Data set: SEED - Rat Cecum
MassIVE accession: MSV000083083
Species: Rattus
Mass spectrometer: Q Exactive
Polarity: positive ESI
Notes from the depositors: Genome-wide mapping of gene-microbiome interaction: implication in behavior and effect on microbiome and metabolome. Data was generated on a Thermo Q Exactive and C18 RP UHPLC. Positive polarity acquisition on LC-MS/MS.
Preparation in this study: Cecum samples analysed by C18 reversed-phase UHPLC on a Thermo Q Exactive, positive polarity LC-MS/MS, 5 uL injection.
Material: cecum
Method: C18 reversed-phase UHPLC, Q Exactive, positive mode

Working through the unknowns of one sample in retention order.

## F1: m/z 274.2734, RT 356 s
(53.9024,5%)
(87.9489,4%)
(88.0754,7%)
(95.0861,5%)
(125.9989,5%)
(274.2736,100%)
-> Composition C16H36NO2+; not identified further.

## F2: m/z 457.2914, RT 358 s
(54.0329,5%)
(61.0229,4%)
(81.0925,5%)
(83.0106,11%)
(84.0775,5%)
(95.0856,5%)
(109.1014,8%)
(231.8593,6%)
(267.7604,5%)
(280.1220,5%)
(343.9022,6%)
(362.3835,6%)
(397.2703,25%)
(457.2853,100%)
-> Losses from the precursor: C2H4O2 to 397.2703. Low-mass fragments fit 109.1014 C8H13+, 95.0856 C7H11+.

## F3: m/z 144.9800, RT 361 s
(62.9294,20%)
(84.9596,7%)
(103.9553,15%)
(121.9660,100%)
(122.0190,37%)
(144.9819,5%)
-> Reads as inorganic or metal-containing ion.

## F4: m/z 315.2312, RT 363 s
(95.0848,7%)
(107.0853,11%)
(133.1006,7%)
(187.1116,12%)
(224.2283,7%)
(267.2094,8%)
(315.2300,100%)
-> Composition C21H31O2+; not identified further.
Annotated peaks: 315.2300 C21H31O2+ precursor; 187.1116 C13H15O+; 133.1006 C10H13+; 107.0853 C8H11+; 95.0848 C7H11+
Chance of each structure: 30% oxymetholone, CC12CC(=CO)C(=O)CC1CCC1C2CCC2(C)C1CCC2(C)O as [M+H-H2O]+; 9% Hydroxydimethandrostadienone, CC1CC2(C)C(=CC1=O)CCC1C2=CCC2(C)C1CCC2(C)O as [M+H]+; 61% not listed

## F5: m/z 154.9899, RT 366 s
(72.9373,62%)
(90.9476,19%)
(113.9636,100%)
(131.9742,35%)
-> Reads as inorganic or metal-containing ion.

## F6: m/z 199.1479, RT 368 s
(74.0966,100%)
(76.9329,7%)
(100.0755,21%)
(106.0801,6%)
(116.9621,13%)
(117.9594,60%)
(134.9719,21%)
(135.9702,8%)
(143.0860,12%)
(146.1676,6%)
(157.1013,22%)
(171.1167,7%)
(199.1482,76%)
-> Composition C15H19+; not identified further. A better scan would help confirm this. Much of the strong signal is not assigned to this ion.

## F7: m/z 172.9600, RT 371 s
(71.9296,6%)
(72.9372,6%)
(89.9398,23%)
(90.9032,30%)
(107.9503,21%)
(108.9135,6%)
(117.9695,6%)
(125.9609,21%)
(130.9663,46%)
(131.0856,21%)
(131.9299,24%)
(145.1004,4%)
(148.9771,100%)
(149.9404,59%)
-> Reads as inorganic or metal-containing ion.

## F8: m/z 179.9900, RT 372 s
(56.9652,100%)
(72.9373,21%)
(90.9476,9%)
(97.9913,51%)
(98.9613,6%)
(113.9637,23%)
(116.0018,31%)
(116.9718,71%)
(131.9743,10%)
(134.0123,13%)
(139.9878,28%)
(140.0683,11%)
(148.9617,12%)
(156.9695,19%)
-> Reads as inorganic or metal-containing ion.

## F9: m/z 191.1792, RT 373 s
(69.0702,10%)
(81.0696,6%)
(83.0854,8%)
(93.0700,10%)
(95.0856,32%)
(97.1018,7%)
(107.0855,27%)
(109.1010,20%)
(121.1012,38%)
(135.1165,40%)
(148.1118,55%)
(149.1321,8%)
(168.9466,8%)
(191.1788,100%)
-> Composition C14H23+; not identified further.
Annotated peaks: 191.1788 C14H23+ precursor; 149.1321 C11H17+; 135.1165 C10H15+; 121.1012 C9H13+; 109.1010 C8H13+; 107.0855 C8H11+; 97.1018 C7H13+; 95.0856 C7H11+; 93.0700 C7H9+; 83.0854 C6H11+; 81.0696 C6H9+; 69.0702 C5H9+

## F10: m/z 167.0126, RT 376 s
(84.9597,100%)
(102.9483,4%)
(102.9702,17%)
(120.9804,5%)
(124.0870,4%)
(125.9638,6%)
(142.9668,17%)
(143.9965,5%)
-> Reads as inorganic or metal-containing ion.

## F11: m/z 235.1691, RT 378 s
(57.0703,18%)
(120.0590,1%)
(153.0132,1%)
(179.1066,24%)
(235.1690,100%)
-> Tentatively 3,5-Ditert-butyl-4-hydroxybenzaldehyde, CC(C)(C)c1cc(C=O)cc(C(C)(C)C)c1O or a related isomer (C15H22O2, [M+H]+).
Annotated peaks: 235.1690 C15H23O2+ precursor; 179.1066 C11H15O2+; 57.0703 C4H9+
Chance of each structure for C15H22O2 [M+H]+: 41% 3,5-Ditert-butyl-4-hydroxybenzaldehyde, CC(C)(C)c1cc(C=O)cc(C(C)(C)C)c1O; 8% 3,5-Di-tert-butylsalicylaldehyde, CC(C)(C)c1cc(C=O)c(O)c(C(C)(C)C)c1; 7% 1-(4-butoxyphenyl)pentan-1-one, CCCCOc1ccc(C(=O)CCCC)cc1; 44% not listed

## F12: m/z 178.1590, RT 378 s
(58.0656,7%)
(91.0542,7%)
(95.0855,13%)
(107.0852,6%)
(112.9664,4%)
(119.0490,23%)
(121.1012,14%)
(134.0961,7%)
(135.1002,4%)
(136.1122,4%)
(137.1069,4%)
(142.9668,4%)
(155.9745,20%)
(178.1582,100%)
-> Composition C12H20N+; not identified further.

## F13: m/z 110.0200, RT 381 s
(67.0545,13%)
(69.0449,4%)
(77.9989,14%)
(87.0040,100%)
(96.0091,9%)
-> Likely magnesium adduct ion: MgC2H4N3O+. A better scan would help confirm this.

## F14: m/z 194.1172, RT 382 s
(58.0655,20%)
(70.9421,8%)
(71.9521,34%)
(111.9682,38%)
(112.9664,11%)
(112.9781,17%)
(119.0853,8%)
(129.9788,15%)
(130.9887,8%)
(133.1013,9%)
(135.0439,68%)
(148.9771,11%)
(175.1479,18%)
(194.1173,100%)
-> Ion C11H16NO2+, likely [M]+ of C11H16NO2; structure open.

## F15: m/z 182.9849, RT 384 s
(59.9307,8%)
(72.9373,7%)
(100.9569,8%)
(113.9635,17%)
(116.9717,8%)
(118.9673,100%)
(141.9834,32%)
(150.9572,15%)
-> Reads as inorganic or metal-containing ion.

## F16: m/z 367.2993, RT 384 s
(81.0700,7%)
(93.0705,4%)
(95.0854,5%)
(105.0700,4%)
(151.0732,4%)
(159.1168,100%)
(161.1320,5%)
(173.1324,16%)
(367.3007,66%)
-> Composition C26H39O+; not identified further. A better scan would help confirm this.
Annotated peaks: 367.3007 C26H39O+ precursor; 173.1324 C13H17+; 161.1320 C12H17+; 159.1168 C12H15+; 105.0700 C8H9+; 95.0854 C7H11+; 93.0705 C7H9+; 81.0700 C6H9+

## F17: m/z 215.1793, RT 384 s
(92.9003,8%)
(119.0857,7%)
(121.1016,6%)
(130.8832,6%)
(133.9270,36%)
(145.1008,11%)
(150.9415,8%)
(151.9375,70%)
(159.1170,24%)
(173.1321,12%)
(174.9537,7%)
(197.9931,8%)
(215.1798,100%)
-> Composition C16H23+; not identified further. A better scan would help confirm this.

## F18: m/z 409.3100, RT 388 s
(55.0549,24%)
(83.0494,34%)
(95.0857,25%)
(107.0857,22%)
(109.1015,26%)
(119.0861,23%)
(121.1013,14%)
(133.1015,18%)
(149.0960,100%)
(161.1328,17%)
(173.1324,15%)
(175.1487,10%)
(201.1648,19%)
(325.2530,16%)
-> Ion formula probably C28H41O2+.
Annotated peaks: 325.2530 C23H33O+; 175.1487 C13H19+; 173.1324 C13H17+; 161.1328 C12H17+; 149.0960 C10H13O+; 133.1015 C10H13+; 121.1013 C9H13+; 119.0861 C9H11+; 109.1015 C8H13+; 107.0857 C8H11+; 95.0857 C7H11+; 83.0494 C5H7O+; 55.0549 C4H7+

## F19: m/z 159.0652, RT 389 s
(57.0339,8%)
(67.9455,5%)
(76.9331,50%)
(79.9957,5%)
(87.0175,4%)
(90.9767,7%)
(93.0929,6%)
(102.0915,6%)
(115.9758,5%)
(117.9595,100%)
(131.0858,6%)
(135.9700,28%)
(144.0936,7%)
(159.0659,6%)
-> Reads as inorganic or metal-containing ion.

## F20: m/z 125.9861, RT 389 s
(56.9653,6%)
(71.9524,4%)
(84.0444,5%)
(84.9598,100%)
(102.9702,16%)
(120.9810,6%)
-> Likely calcium adduct ion: CaC3H4NO2+.

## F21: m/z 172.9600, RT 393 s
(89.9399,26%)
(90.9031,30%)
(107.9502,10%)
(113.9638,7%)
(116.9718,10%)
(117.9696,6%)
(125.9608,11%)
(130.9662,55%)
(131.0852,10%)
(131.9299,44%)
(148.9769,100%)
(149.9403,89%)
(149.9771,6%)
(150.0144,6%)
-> Reads as inorganic or metal-containing ion.

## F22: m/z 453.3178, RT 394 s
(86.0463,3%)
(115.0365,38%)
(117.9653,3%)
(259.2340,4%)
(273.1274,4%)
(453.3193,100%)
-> Ion formula probably C24H46NaO6+.
Annotated peaks: 453.3193 C24H46NaO6+ precursor; 115.0365 C3H8NaO3+
Chance of each structure for C24H46O6 [M+Na]+: 34% Sorbitan stearate, CCCCCCCCCCCCCCCCCC(=O)OCC(O)C1OCC(O)C1O; 66% not listed

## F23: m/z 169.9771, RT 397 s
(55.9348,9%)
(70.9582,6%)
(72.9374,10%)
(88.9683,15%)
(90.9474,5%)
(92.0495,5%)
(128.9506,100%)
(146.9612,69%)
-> Reads as inorganic or metal-containing ion.

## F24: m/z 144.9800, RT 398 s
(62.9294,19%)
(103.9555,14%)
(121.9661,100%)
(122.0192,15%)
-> Reads as inorganic or metal-containing ion.

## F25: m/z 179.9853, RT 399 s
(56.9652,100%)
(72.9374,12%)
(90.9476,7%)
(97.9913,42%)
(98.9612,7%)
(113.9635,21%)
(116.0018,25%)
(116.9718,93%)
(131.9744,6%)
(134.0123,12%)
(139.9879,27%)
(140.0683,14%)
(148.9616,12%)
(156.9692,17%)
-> Reads as inorganic or metal-containing ion.

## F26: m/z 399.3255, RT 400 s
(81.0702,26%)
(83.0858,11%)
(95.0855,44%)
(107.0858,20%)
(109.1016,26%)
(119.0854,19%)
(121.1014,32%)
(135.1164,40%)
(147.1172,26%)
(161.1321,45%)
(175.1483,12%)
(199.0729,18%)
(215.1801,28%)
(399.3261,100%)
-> Ion C27H43O2+, likely [M+H-2H2O]+ of C27H46O4; structure open. Class: Steroids and steroid derivatives.
Annotated peaks: 399.3261 C27H43O2+ precursor; 215.1801 C16H23+; 175.1483 C13H19+; 161.1321 C12H17+; 147.1172 C11H15+; 135.1164 C10H15+; 121.1014 C9H13+; 119.0854 C9H11+; 109.1016 C8H13+; 107.0858 C8H11+; 95.0855 C7H11+; 83.0858 C6H11+; 81.0702 C6H9+
Chance of each structure: 21% 3beta,7beta-Dihydroxy-5beta-cholestan-26-oic acid, CC(CCCC(C)C1CCC2C3C(O)CC4CC(O)CCC4(C)C3CCC12C)C(=O)O as [M+H-2H2O]+; 20% 3-hydroxy-5-cholestenoic acid, CC(CCCC(C)C1CCC2C3CC=C4CC(O)CCC4(C)C3CCC12C)C(=O)O as [M+H-H2O]+; 59% not listed

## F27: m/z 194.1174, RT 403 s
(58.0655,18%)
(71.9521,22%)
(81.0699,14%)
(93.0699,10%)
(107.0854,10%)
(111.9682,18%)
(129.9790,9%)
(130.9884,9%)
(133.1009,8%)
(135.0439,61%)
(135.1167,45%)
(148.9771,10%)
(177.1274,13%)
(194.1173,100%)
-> Ion C11H16NO2+, likely [M+H]+ of C11H15NO2; structure open. A better scan would help confirm this.
Annotated peaks: 194.1173 C11H16NO2+ precursor; 135.1167 C10H15+; 135.0439 C8H7O2+; 133.1009 C10H13+; 107.0854 C8H11+; 93.0699 C7H9+; 81.0699 C6H9+; 58.0655 C3H8N+

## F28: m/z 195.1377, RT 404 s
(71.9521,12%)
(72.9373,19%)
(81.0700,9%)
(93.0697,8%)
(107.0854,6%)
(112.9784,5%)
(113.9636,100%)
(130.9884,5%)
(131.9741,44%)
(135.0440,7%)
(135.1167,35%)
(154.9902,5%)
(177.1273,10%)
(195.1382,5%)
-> Ion C12H19O2+, likely [M+H]+ of C12H18O2; structure open. Much of the strong signal is not assigned to this ion.

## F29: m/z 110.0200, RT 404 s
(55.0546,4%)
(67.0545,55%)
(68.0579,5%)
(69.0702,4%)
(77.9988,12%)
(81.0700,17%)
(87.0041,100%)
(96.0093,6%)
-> Likely magnesium adduct ion: MgC2H4N3O+. A better scan would help confirm this.
